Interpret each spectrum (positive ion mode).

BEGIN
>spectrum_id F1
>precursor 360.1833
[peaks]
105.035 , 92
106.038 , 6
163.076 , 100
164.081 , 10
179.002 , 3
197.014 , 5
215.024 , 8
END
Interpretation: Assigned ions: 163.076 C10H11O2+, 105.035 C7H5O+. Tentatively Di(propylene glycol) dibenzoate, CC(COCC(C)OC(=O)c1ccccc1)OC(=O)c1ccccc1 (C20H22O5, [M+NH4]+). Likely class: Benzene and substituted derivatives. Confidence 0.62. RT = 6.7 min.
Candidates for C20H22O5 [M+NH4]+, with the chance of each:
- 62% Di(propylene glycol) dibenzoate, CC(COCC(C)OC(=O)c1ccccc1)OC(=O)c1ccccc1
- 14% 2-(2-benzoyloxypropoxy)propyl benzoate, CC(COC(=O)c1ccccc1)OCC(C)OC(=O)c1ccccc1
- 6% 2-(1-benzoyloxypropan-2-yloxy)propyl benzoate, CC(COC(=O)c1ccccc1)OC(C)COC(=O)c1ccccc1
- 4% 3-(3-benzoyloxypropoxy)propyl benzoate, O=C(OCCCOCCCOC(=O)c1ccccc1)c1ccccc1
- 14% other

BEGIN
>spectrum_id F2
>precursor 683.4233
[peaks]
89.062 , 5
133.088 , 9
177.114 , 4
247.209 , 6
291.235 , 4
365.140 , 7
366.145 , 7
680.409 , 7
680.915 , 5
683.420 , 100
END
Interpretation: No confident formula. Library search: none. RT = 7.0 min

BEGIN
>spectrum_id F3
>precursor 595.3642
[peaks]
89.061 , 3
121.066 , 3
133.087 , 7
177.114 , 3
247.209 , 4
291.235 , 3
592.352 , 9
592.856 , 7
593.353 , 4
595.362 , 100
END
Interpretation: By mass alone: 121.066 C8H9O+, 89.061 C4H9O2+. No confident formula. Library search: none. RT = 7.0 min

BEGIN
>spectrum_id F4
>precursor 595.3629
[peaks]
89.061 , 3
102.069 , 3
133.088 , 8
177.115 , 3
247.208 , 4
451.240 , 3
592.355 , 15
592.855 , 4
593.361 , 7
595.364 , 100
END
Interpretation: By mass alone: 89.061 C4H9O2+. No confident formula. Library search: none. RT = 7.1 min

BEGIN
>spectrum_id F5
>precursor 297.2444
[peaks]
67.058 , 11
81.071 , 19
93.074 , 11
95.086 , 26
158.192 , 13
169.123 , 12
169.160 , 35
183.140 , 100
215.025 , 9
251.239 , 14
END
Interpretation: Neutral losses: CH2O2 to 251.239. Fragments: 183.140 C11H19O2+, 169.160 C11H21O+, 95.086 C7H11+. Ion formula probably C18H33O3+. Confidence 0.90. RT = 7.1 min

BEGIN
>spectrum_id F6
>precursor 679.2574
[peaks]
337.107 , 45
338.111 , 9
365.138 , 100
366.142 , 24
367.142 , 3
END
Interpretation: Ranked ion formulas (unconfirmed): C28H43N2O17+ (score 0.09, explains 96%). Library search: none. RT = 7.2 min

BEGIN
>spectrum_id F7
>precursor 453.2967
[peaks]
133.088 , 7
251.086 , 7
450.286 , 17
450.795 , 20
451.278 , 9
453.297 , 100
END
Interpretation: Ion formula probably C27H42NaO4+. Another ion of the same compound would help confirm this. RT = 7.2 min

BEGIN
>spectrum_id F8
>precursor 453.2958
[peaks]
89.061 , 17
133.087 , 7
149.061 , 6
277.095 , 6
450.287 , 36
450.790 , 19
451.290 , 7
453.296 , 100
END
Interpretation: Ion formula probably C27H42NaO4+. Another ion of the same compound would help confirm this. RT = 7.3 min

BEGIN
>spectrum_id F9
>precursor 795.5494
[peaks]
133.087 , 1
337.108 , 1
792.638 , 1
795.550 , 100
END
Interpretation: Ion formula probably C39H80NaO14+. Another ion of the same compound would help confirm this. RT = 7.3 min

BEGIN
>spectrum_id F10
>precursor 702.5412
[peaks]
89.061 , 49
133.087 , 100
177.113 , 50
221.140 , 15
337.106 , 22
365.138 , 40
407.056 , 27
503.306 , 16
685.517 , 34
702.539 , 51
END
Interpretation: Neutral losses: NH3 to 685.517. Fragment formulas: 177.113 C8H17O4+, 133.087 C6H13O3+, 89.061 C4H9O2+. Ion formula probably C35H76NO12+. Confidence 0.63. RT = 7.3 min.
Candidates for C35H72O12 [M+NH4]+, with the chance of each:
- 34% CCCCCCCCCCCCCOCCOCCOCCOCCOCCOCCOCCOCCOCCOCCOCCO
- 4% CC(C)CCCCCCCCCCOCCOCCOCCOCCOCCOCCOCCOCCOCCOCCOCCO
- 62% other

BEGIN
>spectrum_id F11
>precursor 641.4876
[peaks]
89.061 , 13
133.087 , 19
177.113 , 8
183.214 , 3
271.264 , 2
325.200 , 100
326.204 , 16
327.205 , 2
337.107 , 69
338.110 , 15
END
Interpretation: Ion formula probably C33H69O11+. A better scan would help confirm this. Confidence 0.89. RT = 7.4 min

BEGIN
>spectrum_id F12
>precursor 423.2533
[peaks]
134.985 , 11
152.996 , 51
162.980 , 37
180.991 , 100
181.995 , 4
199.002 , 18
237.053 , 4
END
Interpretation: Likely formula C20H39O7P ([M+H]+, ion C20H40O7P+). A better scan would help confirm this. Confidence 0.72. RT = 7.5 min.
Candidates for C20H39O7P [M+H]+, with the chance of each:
- 38% dibutyl 2-dibutoxyphosphorylbutanedioate, CCCCOC(=O)CC(C(=O)OCCCC)P(=O)(OCCCC)OCCCC
- 62% other

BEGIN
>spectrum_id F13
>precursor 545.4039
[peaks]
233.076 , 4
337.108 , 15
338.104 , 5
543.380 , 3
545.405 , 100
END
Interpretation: Ion formula probably C28H58NaO8+. Another ion of the same compound would help confirm this. RT = 7.8 min

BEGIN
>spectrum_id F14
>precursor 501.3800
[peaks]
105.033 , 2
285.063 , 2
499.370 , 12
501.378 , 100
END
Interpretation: Ion formula probably C26H54NaO7+. Another ion of the same compound would help confirm this. RT = 7.8 min

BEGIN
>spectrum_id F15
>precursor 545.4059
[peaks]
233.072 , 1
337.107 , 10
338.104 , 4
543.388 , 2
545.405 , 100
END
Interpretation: Ion formula probably C28H58NaO8+. Another ion of the same compound would help confirm this. RT = 7.9 min

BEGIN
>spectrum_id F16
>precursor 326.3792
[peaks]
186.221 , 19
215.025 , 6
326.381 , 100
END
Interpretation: Likely Didecyl-dimethylammonium, CCCCCCCCCC[N+](C)(C)CCCCCCCCCC or a close isomer (C22H48N, [M]+). Likely class: Organonitrogen compounds. A better scan would help confirm this. Confidence 0.79. RT = 7.9 min.
Candidates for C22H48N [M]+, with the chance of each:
- 79% Didecyl-dimethylammonium, CCCCCCCCCC[N+](C)(C)CCCCCCCCCC
- 21% other

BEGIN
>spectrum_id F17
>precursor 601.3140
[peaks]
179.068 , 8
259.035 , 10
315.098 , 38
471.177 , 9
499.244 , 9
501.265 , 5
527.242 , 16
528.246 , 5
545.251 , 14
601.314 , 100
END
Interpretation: Neutral losses: C4H8 to 545.251. Peaks explained: 545.251 C24H43NaO10P+, 527.242 C24H41NaO9P+, 259.035 C8H13NaO6P+. Likely formula C28H51O10P ([M+Na]+, ion C28H51NaO10P+). Confidence 0.84. RT = 8.2 min

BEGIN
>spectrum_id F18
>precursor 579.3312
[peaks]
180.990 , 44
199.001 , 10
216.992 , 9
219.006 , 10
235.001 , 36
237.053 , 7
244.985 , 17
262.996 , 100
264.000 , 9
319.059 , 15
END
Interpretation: Fragments: 262.996 C8H8O8P+, 180.990 C4H6O6P+. Ion formula probably C28H52O10P+. Confidence 0.67. RT = 8.2 min

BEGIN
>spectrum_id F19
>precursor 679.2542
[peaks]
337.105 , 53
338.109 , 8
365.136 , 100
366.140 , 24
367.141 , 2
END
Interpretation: Ranked ion formulas (unconfirmed): C40H39O10+ (score 0.18, explains 96%). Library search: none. RT = 8.8 min

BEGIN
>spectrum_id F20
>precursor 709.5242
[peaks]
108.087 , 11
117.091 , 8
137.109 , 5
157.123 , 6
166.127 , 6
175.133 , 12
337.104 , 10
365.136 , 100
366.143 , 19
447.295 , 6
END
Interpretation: By mass alone: 137.109 C8H13N2+. No confident formula. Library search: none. RT = 9.0 min

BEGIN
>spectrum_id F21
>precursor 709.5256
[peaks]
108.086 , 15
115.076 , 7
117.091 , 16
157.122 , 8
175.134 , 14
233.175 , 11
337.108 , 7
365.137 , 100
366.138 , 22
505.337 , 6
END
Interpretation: No confident formula. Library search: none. RT = 9.1 min

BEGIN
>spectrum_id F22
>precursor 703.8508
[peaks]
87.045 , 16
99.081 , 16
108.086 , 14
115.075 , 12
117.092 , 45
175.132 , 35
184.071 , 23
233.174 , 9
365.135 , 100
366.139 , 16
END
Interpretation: By mass alone: 87.045 C4H7O2+. No confident formula. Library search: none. RT = 9.2 min

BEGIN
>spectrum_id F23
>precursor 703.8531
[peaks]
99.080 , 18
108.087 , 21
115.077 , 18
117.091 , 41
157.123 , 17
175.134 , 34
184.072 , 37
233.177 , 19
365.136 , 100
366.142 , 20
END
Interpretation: By mass alone: 115.077 C6H11O2+. No confident formula. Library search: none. RT = 9.3 min

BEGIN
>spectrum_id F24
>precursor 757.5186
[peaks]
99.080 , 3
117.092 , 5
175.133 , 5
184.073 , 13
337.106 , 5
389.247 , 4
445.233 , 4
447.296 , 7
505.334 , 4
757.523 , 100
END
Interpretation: By mass alone: 117.092 C6H13O2+. No confident formula. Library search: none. RT = 9.4 min

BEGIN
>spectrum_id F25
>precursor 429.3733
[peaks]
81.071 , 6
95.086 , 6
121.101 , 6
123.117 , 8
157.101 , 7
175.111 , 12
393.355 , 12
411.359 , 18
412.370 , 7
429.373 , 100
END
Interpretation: Assigned ions: 393.355 C29H45+, 175.111 C12H15O+, 123.117 C9H15+. Likely formula C29H48O2 ([M+H]+, ion C29H49O2+). Confidence 0.82. RT = 9.4 min.
Candidates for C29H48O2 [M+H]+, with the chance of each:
- 30% CCC(CCC(C)C1CCC2C3C(=O)C=C4CC(O)CCC4(C)C3CCC12C)C(C)C
- 24% CCC(CCC(C)C1CCC2C3CC(O)=C4CC(=O)CCC4(C)C3CCC12C)C(C)C
- 7% 1alpha-Hydroxyvitamin D5, C=C1C(=CC=C2CCCC3(C)C2CCC3C(C)CCC(CC)C(C)C)CC(O)CC1O
- 39% other

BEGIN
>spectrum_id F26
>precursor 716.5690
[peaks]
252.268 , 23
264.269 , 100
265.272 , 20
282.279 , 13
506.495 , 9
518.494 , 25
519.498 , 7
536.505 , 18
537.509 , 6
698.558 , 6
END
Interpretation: Neutral losses: C6H12O6 to 536.505. A weak lead: HexCer 34:1;O3, C40H77NO9, [M+H]+. Confidence 0.69. RT = 9.8 min

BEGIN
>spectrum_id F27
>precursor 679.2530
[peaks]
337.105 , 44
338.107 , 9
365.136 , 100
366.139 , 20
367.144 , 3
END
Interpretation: Ranked ion formulas (unconfirmed): C33H44O13P+ (score 0.17, explains 100%). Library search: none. RT = 9.8 min

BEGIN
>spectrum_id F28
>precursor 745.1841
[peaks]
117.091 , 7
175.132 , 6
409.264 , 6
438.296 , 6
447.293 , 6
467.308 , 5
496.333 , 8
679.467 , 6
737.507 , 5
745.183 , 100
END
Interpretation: No confident formula. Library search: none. RT = 9.8 min

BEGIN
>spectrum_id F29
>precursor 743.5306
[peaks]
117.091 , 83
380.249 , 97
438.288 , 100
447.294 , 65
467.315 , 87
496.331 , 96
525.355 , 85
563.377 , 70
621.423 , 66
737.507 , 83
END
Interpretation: No confident formula. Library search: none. RT = 10.0 min

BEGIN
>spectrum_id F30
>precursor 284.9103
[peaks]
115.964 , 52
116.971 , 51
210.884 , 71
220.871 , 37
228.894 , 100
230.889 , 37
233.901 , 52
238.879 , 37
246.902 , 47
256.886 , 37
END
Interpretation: Likely inorganic or metal-containing ion. Confidence 0.80. RT = 10.1 min

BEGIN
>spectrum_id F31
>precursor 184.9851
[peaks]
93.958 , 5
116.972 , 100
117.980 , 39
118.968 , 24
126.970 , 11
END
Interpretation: Likely inorganic or metal-containing ion. Confidence 0.80. RT = 10.2 min

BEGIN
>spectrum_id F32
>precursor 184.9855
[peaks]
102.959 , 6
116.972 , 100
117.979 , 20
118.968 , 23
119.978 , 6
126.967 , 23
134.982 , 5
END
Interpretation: Likely inorganic or metal-containing ion. Confidence 0.80. RT = 10.3 min

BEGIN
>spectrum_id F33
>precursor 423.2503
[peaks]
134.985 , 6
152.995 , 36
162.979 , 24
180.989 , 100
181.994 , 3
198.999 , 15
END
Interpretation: Peaks explained: 180.989 C4H6O6P+, 162.979 C4H4O5P+, 152.995 C3H6O5P+, 134.985 C3H4O4P+. Tentatively dibutyl 2-dibutoxyphosphorylbutanedioate, CCCCOC(=O)CC(C(=O)OCCCC)P(=O)(OCCCC)OCCCC (C20H39O7P, [M+H]+). Likely class: Organic phosphonic acids and derivatives. Confidence 0.64. RT = 10.5 min.
Candidates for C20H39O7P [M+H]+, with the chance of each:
- 64% dibutyl 2-dibutoxyphosphorylbutanedioate, CCCCOC(=O)CC(C(=O)OCCCC)P(=O)(OCCCC)OCCCC
- 36% other

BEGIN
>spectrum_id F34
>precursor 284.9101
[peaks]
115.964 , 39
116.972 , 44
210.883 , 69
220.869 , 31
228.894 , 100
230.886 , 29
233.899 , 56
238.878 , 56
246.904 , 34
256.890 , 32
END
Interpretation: Likely inorganic or metal-containing ion. Confidence 0.80. RT = 10.6 min

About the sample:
Organism: Homo sapiens
Acquired on: maXis
Study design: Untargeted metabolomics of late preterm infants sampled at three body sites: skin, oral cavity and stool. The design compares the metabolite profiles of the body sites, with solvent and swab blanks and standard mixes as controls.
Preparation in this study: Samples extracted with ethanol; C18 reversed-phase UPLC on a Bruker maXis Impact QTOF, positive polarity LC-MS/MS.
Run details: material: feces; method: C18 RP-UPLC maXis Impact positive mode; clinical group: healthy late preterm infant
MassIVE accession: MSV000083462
